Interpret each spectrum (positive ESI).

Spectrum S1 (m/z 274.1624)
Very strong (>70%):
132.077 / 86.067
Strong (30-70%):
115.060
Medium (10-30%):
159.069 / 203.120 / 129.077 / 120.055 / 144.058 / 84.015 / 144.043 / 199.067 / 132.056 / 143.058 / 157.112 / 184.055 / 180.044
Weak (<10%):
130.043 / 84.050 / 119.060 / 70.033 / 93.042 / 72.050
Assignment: Low-mass fragments fit 120.055 C6H6N3+, 119.060 C7H7N2+. RT = 1.0 min

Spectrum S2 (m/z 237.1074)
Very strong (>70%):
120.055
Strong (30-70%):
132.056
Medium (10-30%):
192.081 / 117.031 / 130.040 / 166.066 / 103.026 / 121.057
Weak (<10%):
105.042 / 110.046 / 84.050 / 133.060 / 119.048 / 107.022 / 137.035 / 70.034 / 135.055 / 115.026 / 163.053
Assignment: Low-mass fragments fit 130.040 C7H4N3+. RT = 1.1 min

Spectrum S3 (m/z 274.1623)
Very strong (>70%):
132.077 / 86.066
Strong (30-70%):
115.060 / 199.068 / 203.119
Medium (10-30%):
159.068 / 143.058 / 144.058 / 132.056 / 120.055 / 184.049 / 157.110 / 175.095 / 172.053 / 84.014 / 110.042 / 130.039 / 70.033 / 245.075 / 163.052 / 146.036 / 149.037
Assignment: Low-mass fragments fit 120.055 C6H6N3+. RT = 1.1 min

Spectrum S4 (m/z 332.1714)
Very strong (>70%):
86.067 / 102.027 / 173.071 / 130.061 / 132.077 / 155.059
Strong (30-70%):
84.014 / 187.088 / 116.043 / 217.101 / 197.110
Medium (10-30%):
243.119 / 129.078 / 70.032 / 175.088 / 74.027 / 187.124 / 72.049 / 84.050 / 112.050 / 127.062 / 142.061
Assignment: Low-mass fragments fit 112.050 C4H6N3O+. RT = 1.1 min

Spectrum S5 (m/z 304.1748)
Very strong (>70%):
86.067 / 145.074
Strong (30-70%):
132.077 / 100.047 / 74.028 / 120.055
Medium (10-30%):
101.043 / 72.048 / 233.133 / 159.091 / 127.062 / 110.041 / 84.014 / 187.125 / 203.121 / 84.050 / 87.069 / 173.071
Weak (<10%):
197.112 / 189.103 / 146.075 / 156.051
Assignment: Low-mass fragments fit 159.091 C10H11N2+, 120.055 C6H6N3+. RT = 1.1 min

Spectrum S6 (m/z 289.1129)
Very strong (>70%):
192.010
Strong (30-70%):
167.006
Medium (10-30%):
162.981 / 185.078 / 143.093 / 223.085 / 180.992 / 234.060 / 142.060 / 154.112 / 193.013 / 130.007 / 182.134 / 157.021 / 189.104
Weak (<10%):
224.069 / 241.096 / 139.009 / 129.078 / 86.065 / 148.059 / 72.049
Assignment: Not annotated. RT = 1.2 min

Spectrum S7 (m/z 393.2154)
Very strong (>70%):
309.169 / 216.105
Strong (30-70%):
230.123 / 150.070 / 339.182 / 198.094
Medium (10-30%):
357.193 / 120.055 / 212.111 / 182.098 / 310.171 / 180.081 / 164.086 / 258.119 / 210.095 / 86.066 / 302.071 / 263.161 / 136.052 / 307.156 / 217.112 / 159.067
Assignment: Neutral losses: 2 H2O to 357.193, 3 H2O to 339.182. Low-mass fragments fit 120.055 C6H6N3+. RT = 1.2 min

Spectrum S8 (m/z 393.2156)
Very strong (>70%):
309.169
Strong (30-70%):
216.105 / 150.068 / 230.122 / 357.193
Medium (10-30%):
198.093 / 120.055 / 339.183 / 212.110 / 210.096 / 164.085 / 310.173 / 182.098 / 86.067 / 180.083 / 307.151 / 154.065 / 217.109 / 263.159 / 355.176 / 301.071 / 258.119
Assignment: Neutral losses: 2 H2O to 357.193, 3 H2O to 339.183. RT = 1.2 min

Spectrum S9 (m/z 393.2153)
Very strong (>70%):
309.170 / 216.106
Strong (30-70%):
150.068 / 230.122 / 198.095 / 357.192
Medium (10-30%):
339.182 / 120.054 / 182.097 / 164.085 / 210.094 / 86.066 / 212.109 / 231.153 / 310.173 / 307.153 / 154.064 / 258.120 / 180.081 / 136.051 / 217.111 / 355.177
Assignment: Neutral losses: 3 H2O to 339.182. RT = 1.3 min

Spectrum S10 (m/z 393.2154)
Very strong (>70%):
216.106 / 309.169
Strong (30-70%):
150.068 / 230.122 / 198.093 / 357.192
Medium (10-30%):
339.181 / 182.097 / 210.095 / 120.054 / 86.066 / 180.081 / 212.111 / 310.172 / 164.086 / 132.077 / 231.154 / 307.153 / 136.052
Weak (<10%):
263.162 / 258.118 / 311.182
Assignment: Neutral losses: 2 H2O to 357.192. RT = 1.3 min

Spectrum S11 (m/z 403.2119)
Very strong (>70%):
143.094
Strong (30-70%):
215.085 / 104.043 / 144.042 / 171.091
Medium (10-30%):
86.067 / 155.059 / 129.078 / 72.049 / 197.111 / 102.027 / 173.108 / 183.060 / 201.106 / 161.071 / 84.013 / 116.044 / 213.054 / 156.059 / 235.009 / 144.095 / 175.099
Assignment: Low-mass fragments fit 171.091 C11H11N2+. RT = 1.3 min

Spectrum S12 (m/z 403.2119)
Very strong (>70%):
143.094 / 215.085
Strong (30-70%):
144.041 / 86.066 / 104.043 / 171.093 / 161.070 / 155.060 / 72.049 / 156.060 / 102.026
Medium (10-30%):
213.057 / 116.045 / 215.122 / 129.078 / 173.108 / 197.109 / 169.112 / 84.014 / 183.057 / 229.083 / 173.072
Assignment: Low-mass fragments fit 173.108 C11H13N2+. RT = 1.4 min

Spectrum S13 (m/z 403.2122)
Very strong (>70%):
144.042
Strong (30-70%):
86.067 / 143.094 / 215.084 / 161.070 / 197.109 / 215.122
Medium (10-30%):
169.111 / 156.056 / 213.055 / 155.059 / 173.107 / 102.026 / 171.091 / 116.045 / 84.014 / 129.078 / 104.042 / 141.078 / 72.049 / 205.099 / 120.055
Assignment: Low-mass fragments fit 173.107 C11H13N2+, 171.091 C11H11N2+, 120.055 C6H6N3+. RT = 1.4 min

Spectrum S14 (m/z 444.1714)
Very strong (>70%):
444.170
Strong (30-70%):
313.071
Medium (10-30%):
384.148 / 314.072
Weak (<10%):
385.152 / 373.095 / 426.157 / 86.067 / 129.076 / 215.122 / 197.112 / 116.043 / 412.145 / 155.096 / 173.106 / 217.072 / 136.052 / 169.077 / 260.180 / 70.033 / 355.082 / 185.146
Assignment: Unknown. RT = 1.5 min

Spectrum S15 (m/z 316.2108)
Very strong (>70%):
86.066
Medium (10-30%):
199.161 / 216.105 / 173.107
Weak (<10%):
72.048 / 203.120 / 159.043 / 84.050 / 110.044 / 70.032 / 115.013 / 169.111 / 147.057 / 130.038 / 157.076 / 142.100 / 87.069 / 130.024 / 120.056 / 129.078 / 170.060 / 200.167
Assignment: Not annotated. RT = 1.6 min

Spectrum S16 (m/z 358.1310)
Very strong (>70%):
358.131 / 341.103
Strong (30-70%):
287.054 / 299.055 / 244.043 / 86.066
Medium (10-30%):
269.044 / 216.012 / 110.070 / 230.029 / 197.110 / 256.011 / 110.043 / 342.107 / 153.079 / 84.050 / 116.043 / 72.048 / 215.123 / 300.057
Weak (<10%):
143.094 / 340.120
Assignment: Neutral losses: NH3 to 341.103, H2O to 340.120. RT = 1.8 min

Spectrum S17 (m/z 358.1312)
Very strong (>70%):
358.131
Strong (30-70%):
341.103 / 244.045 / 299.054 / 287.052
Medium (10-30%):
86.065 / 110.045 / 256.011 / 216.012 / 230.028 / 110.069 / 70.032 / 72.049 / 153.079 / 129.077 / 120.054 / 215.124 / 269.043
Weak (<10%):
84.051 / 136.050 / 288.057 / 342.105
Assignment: Neutral losses: NH3 to 341.103. RT = 1.8 min

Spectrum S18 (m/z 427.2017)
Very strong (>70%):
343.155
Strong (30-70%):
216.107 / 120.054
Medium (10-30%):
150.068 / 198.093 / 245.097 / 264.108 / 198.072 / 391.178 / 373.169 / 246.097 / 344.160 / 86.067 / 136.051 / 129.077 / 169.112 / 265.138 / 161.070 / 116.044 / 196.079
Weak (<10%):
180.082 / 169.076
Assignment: Neutral losses: 3 H2O to 373.169. RT = 1.8 min

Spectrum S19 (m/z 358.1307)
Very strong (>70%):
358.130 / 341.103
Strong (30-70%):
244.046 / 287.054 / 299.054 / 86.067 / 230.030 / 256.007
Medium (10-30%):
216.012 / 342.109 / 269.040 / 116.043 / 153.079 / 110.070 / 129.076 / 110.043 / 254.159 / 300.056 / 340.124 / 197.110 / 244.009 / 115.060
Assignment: Neutral losses: NH3 to 341.103. RT = 1.9 min

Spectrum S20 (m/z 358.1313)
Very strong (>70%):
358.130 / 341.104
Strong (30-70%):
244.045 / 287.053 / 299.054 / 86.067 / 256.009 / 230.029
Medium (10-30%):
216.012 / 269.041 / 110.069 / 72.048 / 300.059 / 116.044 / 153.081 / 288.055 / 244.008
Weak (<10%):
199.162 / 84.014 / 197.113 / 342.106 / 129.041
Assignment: Neutral losses: NH3 to 341.104. RT = 2.0 min

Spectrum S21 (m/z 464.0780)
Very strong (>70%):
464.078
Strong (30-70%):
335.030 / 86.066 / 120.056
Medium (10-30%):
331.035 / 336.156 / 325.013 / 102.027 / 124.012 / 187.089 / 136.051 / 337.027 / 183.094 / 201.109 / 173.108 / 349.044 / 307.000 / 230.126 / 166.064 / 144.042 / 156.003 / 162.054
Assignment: Low-mass fragments fit 173.108 C11H13N2+, 120.056 C6H6N3+. RT = 2.0 min

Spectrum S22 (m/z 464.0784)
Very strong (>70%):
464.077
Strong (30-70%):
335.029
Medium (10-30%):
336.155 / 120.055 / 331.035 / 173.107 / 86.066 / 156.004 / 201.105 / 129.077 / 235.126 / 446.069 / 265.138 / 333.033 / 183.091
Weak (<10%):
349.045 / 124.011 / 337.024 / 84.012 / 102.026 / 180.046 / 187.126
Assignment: Neutral losses: H2O to 446.069. Low-mass fragments fit 173.107 C11H13N2+, 120.055 C6H6N3+. RT = 2.1 min

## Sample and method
Organism: Ramaria gelatonosa var. oregonensis
Mass spectrometer: impact HD
Setting: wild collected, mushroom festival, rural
Extract: methanol
Material: mushroom fruiting body tissue
Title: Mount Pisgah Mushrooms 2019 Samples
Keywords: Mushrooms, Mount Pisgah
